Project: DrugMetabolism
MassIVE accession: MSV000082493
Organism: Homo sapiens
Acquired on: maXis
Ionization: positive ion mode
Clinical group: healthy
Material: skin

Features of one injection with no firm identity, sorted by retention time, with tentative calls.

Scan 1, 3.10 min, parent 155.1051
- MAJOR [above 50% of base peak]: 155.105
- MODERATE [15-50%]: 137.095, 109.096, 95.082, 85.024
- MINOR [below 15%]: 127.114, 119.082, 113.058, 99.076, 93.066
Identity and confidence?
Ion formula C9H15O2+; adduct and structure open. This scan alone may not settle the call.

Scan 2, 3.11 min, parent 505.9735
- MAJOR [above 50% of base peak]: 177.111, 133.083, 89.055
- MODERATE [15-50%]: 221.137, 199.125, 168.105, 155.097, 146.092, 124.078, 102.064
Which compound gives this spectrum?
Fragments with one fitting formula: 102.064 C3H8N3O+.

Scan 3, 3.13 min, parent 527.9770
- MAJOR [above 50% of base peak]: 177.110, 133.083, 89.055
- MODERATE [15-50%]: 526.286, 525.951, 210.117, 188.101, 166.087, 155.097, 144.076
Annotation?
Unknown.

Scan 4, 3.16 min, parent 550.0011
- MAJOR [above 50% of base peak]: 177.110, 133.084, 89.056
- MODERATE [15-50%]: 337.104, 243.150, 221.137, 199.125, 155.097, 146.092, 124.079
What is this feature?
Not annotated.

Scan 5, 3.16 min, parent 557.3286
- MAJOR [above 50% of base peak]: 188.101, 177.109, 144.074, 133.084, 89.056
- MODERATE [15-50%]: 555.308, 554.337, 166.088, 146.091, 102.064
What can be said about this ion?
Tentative composition C28H49N2O7S+. This ion alone may not settle the call.

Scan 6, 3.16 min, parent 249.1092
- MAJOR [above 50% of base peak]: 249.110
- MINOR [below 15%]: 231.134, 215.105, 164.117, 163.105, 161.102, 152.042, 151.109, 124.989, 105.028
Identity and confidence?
Ion formula C12H18NaO4+; adduct and structure open. This ion alone may not settle the call.

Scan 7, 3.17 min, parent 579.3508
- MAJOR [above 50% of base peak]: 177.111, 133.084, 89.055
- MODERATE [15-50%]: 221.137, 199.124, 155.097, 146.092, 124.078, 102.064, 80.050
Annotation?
Tentative composition C32H51O9+. This ion alone may not settle the call.

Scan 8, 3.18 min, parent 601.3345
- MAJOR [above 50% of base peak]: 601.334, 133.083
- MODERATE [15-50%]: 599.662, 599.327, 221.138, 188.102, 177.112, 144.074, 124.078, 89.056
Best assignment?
Tentative composition C32H50NaO9+. This ion alone may not settle the call.

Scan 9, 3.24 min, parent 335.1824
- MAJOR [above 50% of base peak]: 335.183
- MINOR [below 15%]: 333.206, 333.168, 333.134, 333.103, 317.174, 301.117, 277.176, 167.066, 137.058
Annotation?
Tentative composition C17H28NaO5+. This ion alone may not settle the call.

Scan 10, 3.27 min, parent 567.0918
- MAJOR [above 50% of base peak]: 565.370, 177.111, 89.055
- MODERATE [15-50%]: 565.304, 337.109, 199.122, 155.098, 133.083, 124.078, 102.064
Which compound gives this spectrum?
Fragments with one fitting formula: 102.064 C3H8N3O+.

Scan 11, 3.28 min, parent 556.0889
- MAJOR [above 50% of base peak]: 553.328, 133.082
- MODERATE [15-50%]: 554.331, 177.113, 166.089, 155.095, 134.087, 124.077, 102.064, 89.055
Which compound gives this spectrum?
Fragments with one fitting formula: 102.064 C3H8N3O+.

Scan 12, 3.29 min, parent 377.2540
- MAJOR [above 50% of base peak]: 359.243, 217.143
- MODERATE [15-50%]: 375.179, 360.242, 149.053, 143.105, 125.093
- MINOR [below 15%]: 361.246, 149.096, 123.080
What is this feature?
Tentative composition C19H37O7+.
Annotated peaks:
359.243: C19H35O6+
217.143: C11H21O4+
149.096: C10H13O+
143.105: C8H15O2+
123.080: C8H11O+

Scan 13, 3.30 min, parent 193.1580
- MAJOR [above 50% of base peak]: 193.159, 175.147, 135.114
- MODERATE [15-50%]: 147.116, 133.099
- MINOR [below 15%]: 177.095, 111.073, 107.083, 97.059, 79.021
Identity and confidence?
Ion formula C13H21O+; adduct and structure open.

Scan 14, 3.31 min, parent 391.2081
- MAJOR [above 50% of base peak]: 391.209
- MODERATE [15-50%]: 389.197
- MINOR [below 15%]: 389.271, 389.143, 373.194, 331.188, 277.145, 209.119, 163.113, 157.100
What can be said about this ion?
Tentative composition C20H32NaO6+. This scan alone may not settle the call.

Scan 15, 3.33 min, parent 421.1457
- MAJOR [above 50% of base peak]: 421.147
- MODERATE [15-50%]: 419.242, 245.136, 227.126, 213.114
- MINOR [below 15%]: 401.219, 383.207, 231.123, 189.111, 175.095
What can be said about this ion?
Tentative composition C19H26NaO9+. This ion alone may not settle the call.

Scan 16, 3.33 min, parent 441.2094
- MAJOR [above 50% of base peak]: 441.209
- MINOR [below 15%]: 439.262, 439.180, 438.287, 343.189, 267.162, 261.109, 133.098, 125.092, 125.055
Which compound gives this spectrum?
Ion formula C20H34NaO9+; adduct and structure open. This scan alone may not settle the call.

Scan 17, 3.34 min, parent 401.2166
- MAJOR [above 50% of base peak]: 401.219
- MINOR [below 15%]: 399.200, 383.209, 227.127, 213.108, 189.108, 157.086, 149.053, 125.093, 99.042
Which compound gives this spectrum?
Tentative composition C20H33O8+. This ion alone may not settle the call.

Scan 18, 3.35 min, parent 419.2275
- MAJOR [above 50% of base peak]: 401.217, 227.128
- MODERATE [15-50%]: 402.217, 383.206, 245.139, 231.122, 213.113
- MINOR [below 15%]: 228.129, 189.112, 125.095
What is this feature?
Tentative composition C20H35O9+.
Annotated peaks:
401.217: C20H33O8+
383.206: C20H31O7+
245.139: C12H21O5+
231.122: C11H19O5+
227.128: C12H19O4+
213.113: C11H17O4+
189.112: C9H17O4+
125.095: C8H13O+

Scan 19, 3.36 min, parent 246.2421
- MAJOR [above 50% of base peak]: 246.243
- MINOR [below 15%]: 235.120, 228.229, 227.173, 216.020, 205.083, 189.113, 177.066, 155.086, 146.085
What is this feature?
Tentative composition C14H32NO2+. This scan alone may not settle the call.

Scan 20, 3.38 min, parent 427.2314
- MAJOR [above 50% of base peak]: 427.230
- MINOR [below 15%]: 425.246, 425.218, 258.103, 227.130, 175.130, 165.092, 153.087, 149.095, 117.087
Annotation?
Ion formula C20H36NaO8+; adduct and structure open. This ion alone may not settle the call.

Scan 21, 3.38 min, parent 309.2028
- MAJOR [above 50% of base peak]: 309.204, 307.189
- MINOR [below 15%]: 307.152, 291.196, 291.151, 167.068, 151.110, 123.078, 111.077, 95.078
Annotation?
Tentative composition C18H29O4+. This scan alone may not settle the call.

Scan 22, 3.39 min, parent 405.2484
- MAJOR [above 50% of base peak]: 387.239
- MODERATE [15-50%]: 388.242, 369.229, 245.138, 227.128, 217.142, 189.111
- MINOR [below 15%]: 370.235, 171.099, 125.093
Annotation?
Tentative composition C20H37O8+.
Annotated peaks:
387.239: C20H35O7+
369.229: C20H33O6+
245.138: C12H21O5+
227.128: C12H19O4+
217.142: C11H21O4+
189.111: C9H17O4+

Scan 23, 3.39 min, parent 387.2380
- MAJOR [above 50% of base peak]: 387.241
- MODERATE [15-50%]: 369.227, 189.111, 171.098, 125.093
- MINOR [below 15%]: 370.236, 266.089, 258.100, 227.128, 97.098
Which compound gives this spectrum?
Neutral losses: H2O to 369.227. Formula candidates: C21H31N4O3+, score 0.23.

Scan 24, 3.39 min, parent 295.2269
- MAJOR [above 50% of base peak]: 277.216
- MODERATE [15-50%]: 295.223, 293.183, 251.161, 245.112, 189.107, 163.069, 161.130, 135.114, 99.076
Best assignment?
Ion formula C18H31O3+; adduct and structure open.

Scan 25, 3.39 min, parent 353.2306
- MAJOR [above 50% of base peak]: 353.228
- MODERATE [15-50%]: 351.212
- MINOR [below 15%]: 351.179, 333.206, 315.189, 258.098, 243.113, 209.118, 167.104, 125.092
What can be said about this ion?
Tentative composition C20H33O5+. This ion alone may not settle the call.

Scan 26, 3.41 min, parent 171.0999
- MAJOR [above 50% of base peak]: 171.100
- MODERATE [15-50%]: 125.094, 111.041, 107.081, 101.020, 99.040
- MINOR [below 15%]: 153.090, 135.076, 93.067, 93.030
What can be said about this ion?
Ion formula C9H15O3+; adduct and structure open. This scan alone may not settle the call.

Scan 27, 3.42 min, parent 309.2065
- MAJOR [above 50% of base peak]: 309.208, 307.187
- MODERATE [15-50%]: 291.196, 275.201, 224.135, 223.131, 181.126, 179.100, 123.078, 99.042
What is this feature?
Neutral losses: H2O to 291.196. Formula candidates: C18H29O4+, score 0.85. If right, neutral C18H28O4, [M+H]+. If C18H29O4+: assigned ions: 291.196 C18H27O3+, 223.131 C13H19O3+, 99.042 C5H7O2+.

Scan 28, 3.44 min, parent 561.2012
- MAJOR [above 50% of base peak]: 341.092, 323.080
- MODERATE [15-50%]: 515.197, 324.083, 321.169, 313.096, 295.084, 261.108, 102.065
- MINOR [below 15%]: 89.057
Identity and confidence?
Tentative composition C29H29F4N2O5+. This scan alone may not settle the call.
Annotated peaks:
515.197: C28H27F4N2O3+

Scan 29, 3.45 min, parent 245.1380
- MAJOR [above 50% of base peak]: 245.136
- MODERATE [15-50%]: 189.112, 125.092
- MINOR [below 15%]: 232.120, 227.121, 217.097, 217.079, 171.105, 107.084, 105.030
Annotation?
Ion formula C12H21O5+; adduct and structure open. Possibly formed in the source.

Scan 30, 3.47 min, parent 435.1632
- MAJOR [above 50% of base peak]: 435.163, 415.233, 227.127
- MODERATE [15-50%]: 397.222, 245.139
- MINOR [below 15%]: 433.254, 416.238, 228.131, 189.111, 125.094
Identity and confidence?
Tentative composition C20H28NaO9+. This scan alone may not settle the call.
Annotated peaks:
435.163: C20H28NaO9+ precursor
245.139: C12H21O5+
227.127: C12H19O4+
189.111: C9H17O4+

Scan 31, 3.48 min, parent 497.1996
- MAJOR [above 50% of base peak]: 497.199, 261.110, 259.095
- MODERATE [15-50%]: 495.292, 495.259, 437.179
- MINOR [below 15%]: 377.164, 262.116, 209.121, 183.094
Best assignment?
Tentative composition C22H34NaO11+. This scan alone may not settle the call.

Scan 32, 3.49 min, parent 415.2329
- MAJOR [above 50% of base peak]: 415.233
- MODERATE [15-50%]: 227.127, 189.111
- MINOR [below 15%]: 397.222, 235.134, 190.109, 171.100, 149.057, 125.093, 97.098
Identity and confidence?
Tentative composition C21H35O8+.
Annotated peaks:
415.233: C21H35O8+ precursor
397.222: C21H33O7+
235.134: C14H19O3+
227.127: C12H19O4+
189.111: C9H17O4+
171.100: C9H15O3+

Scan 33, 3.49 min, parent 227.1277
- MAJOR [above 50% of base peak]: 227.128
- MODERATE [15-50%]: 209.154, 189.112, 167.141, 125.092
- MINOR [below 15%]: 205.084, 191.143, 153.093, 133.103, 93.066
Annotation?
Ion formula C12H19O4+; adduct and structure open. Possibly formed in the source.

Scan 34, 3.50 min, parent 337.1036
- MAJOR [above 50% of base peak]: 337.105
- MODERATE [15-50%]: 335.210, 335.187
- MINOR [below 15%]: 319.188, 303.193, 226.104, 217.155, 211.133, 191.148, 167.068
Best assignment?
Tentative composition C18H18NaO5+. This ion alone may not settle the call.
